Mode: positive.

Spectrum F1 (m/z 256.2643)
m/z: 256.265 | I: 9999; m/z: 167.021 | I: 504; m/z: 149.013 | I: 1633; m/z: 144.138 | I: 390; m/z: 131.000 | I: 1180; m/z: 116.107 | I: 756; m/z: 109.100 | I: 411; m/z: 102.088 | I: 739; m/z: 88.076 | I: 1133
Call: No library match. No formula scored well. Low-mass fragments fit 144.138 C8H18NO+, 116.107 C6H14NO+, 88.076 C4H10NO+. Elutes at 469 s.

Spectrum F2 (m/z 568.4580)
m/z: 568.460 | I: 3850 = C33H62NO6+ precursor; m/z: 394.367 | I: 372; m/z: 369.354 | I: 2444; m/z: 368.353 | I: 9999 = C23H46NO2+; m/z: 312.294 | I: 376; m/z: 311.297 | I: 2649; m/z: 215.127 | I: 448 = C11H19O4+; m/z: 123.117 | I: 1312 = C9H15+
Call: Ion C33H62NO6+, likely [M+H]+ of C33H61NO6; structure open. Estimated probability 0.85. Elutes at 480 s.
Structure candidates for C33H61NO6 [M+H]+, most likely first: CCCCCCCCCCCCCCCCCC(=O)OCCN1C(C)(C)CC(OC(=O)CCC(=O)O)CC1(C)C (in silico): 0.21; other: 0.79

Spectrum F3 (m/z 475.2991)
m/z: 420.241 | I: 368; m/z: 419.232 | I: 689 = C24H36O4P+ loss of C4H8; m/z: 364.174 | I: 2751; m/z: 363.172 | I: 9174 = C20H28O4P+; m/z: 308.112 | I: 1420; m/z: 307.110 | I: 9999; m/z: 252.048 | I: 802; m/z: 251.047 | I: 8432 = C12H12O4P+
Call: Ion C28H44O4P+, likely [M+H]+ of C28H43O4P; structure open. Estimated probability 0.90. Elutes at 481 s.
Structure candidates for C28H43O4P [M+H]+, most likely first: bis(2,4-ditert-butylphenyl) hydrogen phosphate, CC(C)(C)c1ccc(OP(=O)(O)Oc2ccc(C(C)(C)C)cc2C(C)(C)C)c(C(C)(C)C)c1: 0.30; bis(2,6-ditert-butylphenyl) hydrogen phosphate, CC(C)(C)c1cccc(C(C)(C)C)c1OP(=O)(O)Oc1c(C(C)(C)C)cccc1C(C)(C)C: 0.07; CC(C)(C)CC(C)(C)c1ccc(OP(=O)(O)Oc2ccc(C(C)(C)CC(C)(C)C)cc2)cc1: 0.04; bis(3,5-ditert-butylphenyl) hydrogen phosphate, CC(C)(C)c1cc(OP(=O)(O)Oc2cc(C(C)(C)C)cc(C(C)(C)C)c2)cc(C(C)(C)C)c1: 0.03; other: 0.56

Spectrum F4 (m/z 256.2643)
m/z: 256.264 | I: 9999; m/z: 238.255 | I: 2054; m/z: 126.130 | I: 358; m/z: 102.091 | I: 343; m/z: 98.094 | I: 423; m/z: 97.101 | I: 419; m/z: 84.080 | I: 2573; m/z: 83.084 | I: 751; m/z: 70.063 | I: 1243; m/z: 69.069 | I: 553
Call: Ion formula C16H34NO+; adduct and structure open. This scan alone may not settle the call. Elutes at 526 s.

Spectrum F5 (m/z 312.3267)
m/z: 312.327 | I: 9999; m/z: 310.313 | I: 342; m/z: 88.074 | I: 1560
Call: Ion formula C20H42NO+; adduct and structure open. This scan alone may not settle the call. Elutes at 535 s.

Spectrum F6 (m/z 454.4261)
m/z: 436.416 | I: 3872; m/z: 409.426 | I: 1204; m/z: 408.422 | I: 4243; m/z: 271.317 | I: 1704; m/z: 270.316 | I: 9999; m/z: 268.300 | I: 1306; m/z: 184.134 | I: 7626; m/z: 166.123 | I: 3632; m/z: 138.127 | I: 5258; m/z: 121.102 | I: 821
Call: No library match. No formula scored well. Low-mass fragments fit 166.123 C10H16NO+, 138.127 C9H16N+. Elutes at 554 s.

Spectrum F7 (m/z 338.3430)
m/z: 338.342 | I: 6982 = C22H44NO+ precursor; m/z: 149.132 | I: 6410 = C11H17+; m/z: 135.117 | I: 9228 = C10H15+; m/z: 121.101 | I: 6625 = C9H13+; m/z: 114.091 | I: 6479 = C6H12NO+; m/z: 107.085 | I: 5126 = C8H11+; m/z: 100.074 | I: 6825; m/z: 97.100 | I: 9325; m/z: 95.084 | I: 5463 = C7H11+; m/z: 83.084 | I: 9999
Call: Ion formula C22H44NO+; adduct and structure open. This scan alone may not settle the call. Estimated probability 0.98. Elutes at 555 s.

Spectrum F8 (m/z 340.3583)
m/z: 340.358 | I: 9999 = C22H46NO+ precursor; m/z: 338.344 | I: 255; m/z: 213.884 | I: 226; m/z: 203.055 | I: 177; m/z: 139.115 | I: 183; m/z: 135.119 | I: 167; m/z: 121.102 | I: 208; m/z: 93.071 | I: 162; m/z: 88.075 | I: 2027 = C4H10NO+; m/z: 83.082 | I: 197
Call: Ion C22H46NO+, likely [M+H]+ of C22H45NO; structure open. This scan alone may not settle the call. Estimated probability 0.91. Elutes at 572 s.
Structure candidates for C22H45NO [M+H]+, most likely first: 4-octadecylmorpholine, CCCCCCCCCCCCCCCCCCN1CCOCC1: 0.13; other: 0.87

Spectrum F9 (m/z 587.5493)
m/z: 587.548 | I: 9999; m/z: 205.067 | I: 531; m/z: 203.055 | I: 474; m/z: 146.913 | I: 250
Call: Ion formula C36H72N2NaO2+; adduct and structure open. Another ion of the same compound would help confirm this. Elutes at 587 s.

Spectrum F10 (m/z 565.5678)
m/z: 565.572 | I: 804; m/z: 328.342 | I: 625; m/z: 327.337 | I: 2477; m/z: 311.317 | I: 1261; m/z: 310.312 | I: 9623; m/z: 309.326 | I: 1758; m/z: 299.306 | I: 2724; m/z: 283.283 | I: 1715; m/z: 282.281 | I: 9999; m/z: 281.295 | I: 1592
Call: Ion formula probably C36H73N2O2+. This spectrum alone may not be enough to confirm it. Elutes at 590 s.

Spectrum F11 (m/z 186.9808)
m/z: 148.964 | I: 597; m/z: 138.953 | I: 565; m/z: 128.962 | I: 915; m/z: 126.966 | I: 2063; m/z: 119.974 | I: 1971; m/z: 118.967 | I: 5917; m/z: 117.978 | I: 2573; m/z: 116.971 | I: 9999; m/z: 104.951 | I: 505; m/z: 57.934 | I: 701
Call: Reads as inorganic or metal-containing ion. Estimated probability 0.80. Elutes at 611 s.

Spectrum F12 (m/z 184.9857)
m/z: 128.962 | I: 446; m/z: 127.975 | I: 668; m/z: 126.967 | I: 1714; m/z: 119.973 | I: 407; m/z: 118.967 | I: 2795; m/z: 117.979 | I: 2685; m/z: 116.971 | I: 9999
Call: Reads as inorganic or metal-containing ion. Estimated probability 0.80. Elutes at 631 s.

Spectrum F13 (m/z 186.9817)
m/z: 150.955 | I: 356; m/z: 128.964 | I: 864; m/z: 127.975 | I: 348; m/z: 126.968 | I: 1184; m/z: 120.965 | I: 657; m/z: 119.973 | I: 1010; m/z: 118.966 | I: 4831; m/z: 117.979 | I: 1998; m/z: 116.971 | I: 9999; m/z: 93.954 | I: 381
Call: Reads as inorganic or metal-containing ion. Estimated probability 0.80. Elutes at 652 s.

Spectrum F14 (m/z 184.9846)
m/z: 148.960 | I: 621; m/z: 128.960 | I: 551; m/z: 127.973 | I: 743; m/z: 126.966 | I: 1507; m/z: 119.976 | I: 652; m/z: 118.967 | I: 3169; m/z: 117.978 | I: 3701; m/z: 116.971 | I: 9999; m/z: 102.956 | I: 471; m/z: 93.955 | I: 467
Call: Reads as inorganic or metal-containing ion. Estimated probability 0.80. Elutes at 665 s.

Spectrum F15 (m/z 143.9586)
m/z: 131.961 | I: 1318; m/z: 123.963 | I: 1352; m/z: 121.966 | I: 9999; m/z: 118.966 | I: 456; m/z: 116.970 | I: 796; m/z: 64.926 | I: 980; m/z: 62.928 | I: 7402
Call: Reads as inorganic or metal-containing ion. Estimated probability 0.80. Elutes at 669 s.

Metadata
Source: Malus domestica
MS platform: maXis
Study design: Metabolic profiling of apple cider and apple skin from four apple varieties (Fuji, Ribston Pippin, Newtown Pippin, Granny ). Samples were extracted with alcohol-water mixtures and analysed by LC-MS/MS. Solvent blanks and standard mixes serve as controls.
Material: apple cider
Extract: ethanol-water (9:1)
Method: maXis Impact HD, C18, positive
Strain: Newtown Pippin
Repository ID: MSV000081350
